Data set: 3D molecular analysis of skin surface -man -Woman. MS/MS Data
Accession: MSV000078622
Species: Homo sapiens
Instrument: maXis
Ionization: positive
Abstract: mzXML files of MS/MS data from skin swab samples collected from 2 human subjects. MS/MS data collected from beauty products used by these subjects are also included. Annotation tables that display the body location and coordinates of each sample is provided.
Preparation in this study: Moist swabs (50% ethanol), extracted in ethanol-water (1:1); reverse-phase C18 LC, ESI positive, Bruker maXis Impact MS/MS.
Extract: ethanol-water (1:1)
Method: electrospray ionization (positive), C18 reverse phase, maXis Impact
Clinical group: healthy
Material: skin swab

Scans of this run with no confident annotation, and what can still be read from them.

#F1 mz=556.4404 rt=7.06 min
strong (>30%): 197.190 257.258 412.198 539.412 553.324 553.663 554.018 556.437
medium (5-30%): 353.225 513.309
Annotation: Best ion formula, uncertain: C28H62NO9+. This ion alone may not settle the call. Much of the strong signal is not assigned to this ion.

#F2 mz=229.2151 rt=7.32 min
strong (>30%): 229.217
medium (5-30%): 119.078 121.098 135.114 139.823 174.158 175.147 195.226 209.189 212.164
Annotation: Best ion formula, uncertain: C14H29O2+. A better scan would help confirm this. Much of the strong signal is not assigned to this ion.

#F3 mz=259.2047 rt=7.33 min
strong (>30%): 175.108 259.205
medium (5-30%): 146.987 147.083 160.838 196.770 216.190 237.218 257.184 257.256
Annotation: Best ion formula, uncertain: C18H27O+. Much of the strong signal is not assigned to this ion.

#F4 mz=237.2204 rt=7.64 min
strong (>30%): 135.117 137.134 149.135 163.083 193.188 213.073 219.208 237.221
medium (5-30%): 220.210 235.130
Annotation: Best ion formula, uncertain: C16H29O+.

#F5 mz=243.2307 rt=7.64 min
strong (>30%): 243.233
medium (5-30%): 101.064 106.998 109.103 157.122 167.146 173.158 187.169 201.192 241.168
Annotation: Best ion formula, uncertain: C15H31O2+. A better scan would help confirm this. Much of the strong signal is not assigned to this ion.

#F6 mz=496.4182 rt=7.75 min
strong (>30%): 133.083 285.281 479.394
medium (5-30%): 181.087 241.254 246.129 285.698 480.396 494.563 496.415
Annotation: Best ion formula, uncertain: C26H58NO7+. Much of the strong signal is not assigned to this ion.

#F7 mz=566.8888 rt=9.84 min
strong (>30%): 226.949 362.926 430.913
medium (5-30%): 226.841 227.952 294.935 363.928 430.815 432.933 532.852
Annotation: Reads as inorganic or metal-containing ion. Estimated probability 0.65.
